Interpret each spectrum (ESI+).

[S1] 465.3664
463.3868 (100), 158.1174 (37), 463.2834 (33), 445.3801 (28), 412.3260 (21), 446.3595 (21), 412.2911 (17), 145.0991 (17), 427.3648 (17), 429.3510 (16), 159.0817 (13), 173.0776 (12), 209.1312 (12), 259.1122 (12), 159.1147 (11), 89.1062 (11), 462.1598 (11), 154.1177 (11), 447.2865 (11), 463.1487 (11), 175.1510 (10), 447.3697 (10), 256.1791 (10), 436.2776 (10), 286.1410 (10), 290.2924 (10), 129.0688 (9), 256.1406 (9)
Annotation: Best ion formula, uncertain: C27H49N2O4+. This scan alone may not settle the call. Much of the strong signal is not assigned to this ion. Observed at 4.1 min.

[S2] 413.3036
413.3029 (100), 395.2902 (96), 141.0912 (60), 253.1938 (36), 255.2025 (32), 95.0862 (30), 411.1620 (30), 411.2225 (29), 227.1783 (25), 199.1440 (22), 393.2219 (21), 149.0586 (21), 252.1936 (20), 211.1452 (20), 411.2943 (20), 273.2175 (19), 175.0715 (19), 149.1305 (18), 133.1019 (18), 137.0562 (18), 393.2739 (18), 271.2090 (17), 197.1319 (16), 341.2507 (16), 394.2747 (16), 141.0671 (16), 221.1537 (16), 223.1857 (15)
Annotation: Best ion formula, uncertain: C27H41O3+. Observed at 4.1 min.

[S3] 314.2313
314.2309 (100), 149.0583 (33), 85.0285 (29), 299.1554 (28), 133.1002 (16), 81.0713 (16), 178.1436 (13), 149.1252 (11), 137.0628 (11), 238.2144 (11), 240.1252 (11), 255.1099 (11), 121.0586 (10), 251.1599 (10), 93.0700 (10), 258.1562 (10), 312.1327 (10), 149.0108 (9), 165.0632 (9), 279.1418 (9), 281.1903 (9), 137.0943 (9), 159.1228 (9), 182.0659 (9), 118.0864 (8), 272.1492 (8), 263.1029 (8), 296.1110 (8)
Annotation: Best ion formula, uncertain: C17H32NO4+. Observed at 4.0 min.

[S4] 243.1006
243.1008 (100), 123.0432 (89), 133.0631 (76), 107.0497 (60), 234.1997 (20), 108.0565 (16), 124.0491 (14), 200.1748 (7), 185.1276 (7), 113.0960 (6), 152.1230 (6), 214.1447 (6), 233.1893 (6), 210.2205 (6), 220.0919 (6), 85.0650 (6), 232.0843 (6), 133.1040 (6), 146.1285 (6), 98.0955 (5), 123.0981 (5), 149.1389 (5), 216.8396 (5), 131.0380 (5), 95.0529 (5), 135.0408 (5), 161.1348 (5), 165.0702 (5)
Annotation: Ion C15H15O3+, likely [M+H]+ of C15H14O3; structure open. Observed at 4.0 min.

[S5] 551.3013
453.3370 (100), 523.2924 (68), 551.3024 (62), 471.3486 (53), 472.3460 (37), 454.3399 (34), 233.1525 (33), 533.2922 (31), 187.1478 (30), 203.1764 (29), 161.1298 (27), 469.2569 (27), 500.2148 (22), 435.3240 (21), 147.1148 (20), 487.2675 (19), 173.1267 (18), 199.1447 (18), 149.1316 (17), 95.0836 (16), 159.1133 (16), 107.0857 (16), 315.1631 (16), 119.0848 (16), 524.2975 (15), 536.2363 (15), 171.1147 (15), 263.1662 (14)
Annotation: Best ion formula, uncertain: C30H47O7S+. Observed at 4.2 min.

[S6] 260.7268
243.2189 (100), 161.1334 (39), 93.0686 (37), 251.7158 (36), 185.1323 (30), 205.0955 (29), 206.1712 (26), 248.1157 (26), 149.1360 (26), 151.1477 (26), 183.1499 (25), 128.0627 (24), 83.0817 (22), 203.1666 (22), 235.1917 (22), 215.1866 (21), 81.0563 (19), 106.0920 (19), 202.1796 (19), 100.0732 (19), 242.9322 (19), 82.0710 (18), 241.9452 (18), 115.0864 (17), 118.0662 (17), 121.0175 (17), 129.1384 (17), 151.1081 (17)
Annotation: Not annotated. Observed at 4.1 min.

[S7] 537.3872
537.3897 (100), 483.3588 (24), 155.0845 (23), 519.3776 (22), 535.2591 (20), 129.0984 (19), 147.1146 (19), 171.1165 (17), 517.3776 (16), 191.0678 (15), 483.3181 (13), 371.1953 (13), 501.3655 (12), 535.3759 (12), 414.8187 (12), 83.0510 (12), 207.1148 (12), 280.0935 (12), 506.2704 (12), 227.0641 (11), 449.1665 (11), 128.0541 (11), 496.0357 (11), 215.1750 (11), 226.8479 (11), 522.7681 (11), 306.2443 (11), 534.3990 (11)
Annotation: The ion is C30H53N2O6+. This scan alone may not settle the call. Observed at 4.0 min.

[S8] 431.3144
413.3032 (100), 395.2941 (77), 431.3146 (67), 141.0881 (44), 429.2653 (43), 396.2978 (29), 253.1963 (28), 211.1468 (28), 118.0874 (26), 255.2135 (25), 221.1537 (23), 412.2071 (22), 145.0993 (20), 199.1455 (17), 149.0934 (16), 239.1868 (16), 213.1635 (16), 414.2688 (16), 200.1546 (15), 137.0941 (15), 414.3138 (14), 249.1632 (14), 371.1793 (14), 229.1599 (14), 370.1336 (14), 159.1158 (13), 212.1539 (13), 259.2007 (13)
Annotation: The ion is C27H43O4+. Observed at 4.1 min.

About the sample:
Organism or sample type: Mus musculus
Instrument: maXis
Preparation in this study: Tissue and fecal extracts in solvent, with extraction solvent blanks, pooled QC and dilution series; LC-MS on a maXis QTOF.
Treatment: Streptococcus with saline
Material: feces
Study: CalTech murine model autism study
MassIVE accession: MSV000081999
